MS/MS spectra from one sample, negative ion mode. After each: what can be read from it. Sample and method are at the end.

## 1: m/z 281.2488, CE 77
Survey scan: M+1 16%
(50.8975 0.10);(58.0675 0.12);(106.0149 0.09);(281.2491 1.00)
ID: Composition C18H33O2-; not identified further. RT = 812 s

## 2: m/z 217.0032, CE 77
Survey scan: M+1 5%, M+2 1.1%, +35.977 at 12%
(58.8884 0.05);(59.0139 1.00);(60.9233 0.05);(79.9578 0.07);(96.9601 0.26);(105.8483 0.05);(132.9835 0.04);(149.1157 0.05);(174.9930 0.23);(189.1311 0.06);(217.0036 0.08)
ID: Neutral losses: C2H2O to 174.9930. Formula candidates: C4H11O6P2- (score 0.17, explains 42%); C5H5N4O4S- (score 0.10, explains 69%). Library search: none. RT = 812 s

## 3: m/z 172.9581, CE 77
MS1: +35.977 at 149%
(56.9115 0.11);(76.9703 0.24) CHO2S- (CH4O3S lost);(144.9021 0.10);(154.9475 1.00) C2H3O4S2- (H2O lost)
ID: Best ion formula, uncertain: C2H5O5S2-. This scan alone may not settle the call. RT = 809 s

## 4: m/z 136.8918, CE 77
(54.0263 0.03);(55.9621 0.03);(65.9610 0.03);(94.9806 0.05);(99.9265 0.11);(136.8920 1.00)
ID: Reads as inorganic or metal-containing ion. The spectrum may be mixed. RT = 812 s

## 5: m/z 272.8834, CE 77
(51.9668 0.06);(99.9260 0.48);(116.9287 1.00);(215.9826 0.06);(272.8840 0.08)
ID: Reads as inorganic or metal-containing ion. RT = 817 s

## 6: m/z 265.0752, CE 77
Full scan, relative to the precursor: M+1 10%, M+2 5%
(59.0140 1.00) C2H3O2-;(96.9604 0.40) HO4S-;(116.1176 0.27);(147.8978 0.25)
ID: Best ion formula, uncertain: C10H17O6S-. RT = 807 s

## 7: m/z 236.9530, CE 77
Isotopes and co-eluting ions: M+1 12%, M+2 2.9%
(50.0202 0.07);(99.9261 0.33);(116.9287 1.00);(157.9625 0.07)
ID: Reads as inorganic or metal-containing ion. This scan alone may not settle the call. RT = 804 s

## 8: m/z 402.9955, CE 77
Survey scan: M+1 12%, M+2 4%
(71.9521 0.11);(78.9593 1.00) O3P- metaphosphate;(111.0203 0.18) C4H3N2O2- from *n1ccc(=O)[nH]c1=O;(158.9258 0.38);(348.8859 0.10)
ID: [M-H]- of C9H14N2O12P2, probably Uridine 5'-diphosphate, O=c1ccn(C2OC(COP(=O)(O)OP(=O)(O)O)C(O)C2O)c(=O)[nH]1. Likely class: Pyrimidine nucleotides. RT = 804 s.
Chance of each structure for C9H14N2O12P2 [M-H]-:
  0.72 Uridine 5'-diphosphate, O=c1ccn(C2OC(COP(=O)(O)OP(=O)(O)O)C(O)C2O)c(=O)[nH]1
  0.28 none of these

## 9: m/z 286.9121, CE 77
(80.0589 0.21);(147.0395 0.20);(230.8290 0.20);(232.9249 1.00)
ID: Reads as inorganic or metal-containing ion. RT = 814 s

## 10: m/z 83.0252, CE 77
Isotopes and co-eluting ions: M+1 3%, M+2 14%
(41.0146 0.39);(68.0020 0.09) C2N2O-•;(74.9373 0.06);(83.0252 1.00) precursor
ID: Ion C3H3N2O-, likely [M-H]- of C3H4N2O; structure open. RT = 805 s.
Chance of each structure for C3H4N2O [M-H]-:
  0.28 1,3-Dihydroimidazol-2-one, O=c1[nH]cc[nH]1
  0.04 Cyanoacetamide, N#CCC(N)=O
  0.68 none of these

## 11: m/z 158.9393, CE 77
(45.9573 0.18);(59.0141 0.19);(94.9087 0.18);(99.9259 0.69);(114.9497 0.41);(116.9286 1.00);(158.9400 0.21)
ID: Reads as inorganic or metal-containing ion. RT = 807 s

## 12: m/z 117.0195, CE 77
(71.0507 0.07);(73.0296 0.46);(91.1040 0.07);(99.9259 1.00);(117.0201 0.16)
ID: Composition C4H5O4-; not identified further. This scan alone may not settle the call. The spectrum may be mixed. RT = 805 s

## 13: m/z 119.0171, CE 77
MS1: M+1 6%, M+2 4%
(59.9673 0.09);(60.9753 0.11) CHOS- (C3H6O lost);(76.9702 0.63) CHO2S- (C3H6 lost);(119.0172 1.00) precursor
ID: Best ion formula, uncertain: C4H7O2S-. Likely class: Sulfonyls. RT = 817 s

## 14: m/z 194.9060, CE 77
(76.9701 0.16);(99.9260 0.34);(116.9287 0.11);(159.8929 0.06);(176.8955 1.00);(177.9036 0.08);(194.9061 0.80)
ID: Reads as inorganic or metal-containing ion. RT = 804 s

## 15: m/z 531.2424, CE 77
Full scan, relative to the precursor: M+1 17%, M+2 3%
(88.0406 0.56) C3H6NO2-;(154.8617 0.25);(216.0995 0.57) C8H14N3O4-;(216.1384 0.24) C12H16N4-•;(254.0824 0.26) C15H12NO3-;(263.1326 0.26) C18H17NO-•;(513.2305 0.33) C21H33N6O9- (H2O lost);(531.2437 1.00) precursor
ID: [M-H]- of C21H36N6O10; a weak lead is CC(N)C(=O)NC(CCC(=O)NC(CCCC(N)C(=O)O)C(=O)NC(C)C(=O)NC(C)C(=O)O)C(=O)O or something close to it. Likely class: Carboxylic acids and derivatives. This scan alone may not settle the call. RT = 809 s.
Chance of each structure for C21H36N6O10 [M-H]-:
  0.24 CC(N)C(=O)NC(CCC(=O)NC(CCCC(N)C(=O)O)C(=O)NC(C)C(=O)NC(C)C(=O)O)C(=O)O
  0.76 none of these

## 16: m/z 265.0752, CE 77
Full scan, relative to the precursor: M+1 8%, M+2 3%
(59.0140 1.00) C2H3O2-;(71.9531 0.37);(96.9606 0.64) HO4S-;(152.1513 0.34);(157.8862 0.32)
ID: Best ion formula, uncertain: C10H17O6S-. RT = 810 s

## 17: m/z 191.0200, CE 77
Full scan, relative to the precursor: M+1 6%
(85.0298 0.48) C4H5O2-;(87.0088 0.73) C3H3O3-;(111.0094 1.00) C5H3O3- (CH4O4 lost);(169.0473 0.28)
ID: Likely Citric acid, O=C(O)CC(O)(CC(=O)O)C(=O)O or a close isomer (C6H8O7, [M-H]-). Likely class: Carboxylic acids and derivatives. RT = 807 s.
Chance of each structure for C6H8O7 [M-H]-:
  0.44 Citric acid, O=C(O)CC(O)(CC(=O)O)C(=O)O
  0.56 none of these

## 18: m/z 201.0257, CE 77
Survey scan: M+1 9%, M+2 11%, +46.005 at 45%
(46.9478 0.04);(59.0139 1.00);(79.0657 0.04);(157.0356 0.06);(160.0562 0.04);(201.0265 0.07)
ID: Formula candidates: C5H13O4S2- (score 0.12, explains 54%). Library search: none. RT = 812 s

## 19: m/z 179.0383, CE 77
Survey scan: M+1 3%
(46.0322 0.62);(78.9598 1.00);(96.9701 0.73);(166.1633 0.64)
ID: Best ion formula, uncertain: C6H11O4S-. This scan alone may not settle the call. Much of the strong signal is not assigned to this ion. RT = 811 s

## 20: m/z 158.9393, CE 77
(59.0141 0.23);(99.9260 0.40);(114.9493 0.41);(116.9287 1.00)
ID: Reads as inorganic or metal-containing ion. RT = 815 s

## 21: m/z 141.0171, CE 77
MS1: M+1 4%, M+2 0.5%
(59.0140 1.00) C2H3O2- (C2H3NaO2 lost)
ID: Best ion formula, uncertain: C4H6NaO4-. This ion alone may not settle the call. RT = 809 s

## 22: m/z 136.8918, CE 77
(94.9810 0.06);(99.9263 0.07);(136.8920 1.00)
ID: Reads as inorganic or metal-containing ion. This scan alone may not settle the call. The spectrum may be mixed. RT = 804 s

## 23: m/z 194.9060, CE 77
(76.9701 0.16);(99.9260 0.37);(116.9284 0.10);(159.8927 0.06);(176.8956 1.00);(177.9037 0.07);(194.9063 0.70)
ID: Reads as inorganic or metal-containing ion. RT = 814 s

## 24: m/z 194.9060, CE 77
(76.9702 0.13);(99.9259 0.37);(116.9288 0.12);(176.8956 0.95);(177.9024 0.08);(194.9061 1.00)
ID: Reads as inorganic or metal-containing ion. RT = 811 s

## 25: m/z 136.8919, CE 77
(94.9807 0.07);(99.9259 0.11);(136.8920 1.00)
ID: Reads as inorganic or metal-containing ion. This scan alone may not settle the call. The spectrum may be mixed. RT = 817 s

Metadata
Mass spectrometer: Thermo Orbitrap Exploris 240
Run type: pooled QC
Sample: material: Bacterial cells
Title: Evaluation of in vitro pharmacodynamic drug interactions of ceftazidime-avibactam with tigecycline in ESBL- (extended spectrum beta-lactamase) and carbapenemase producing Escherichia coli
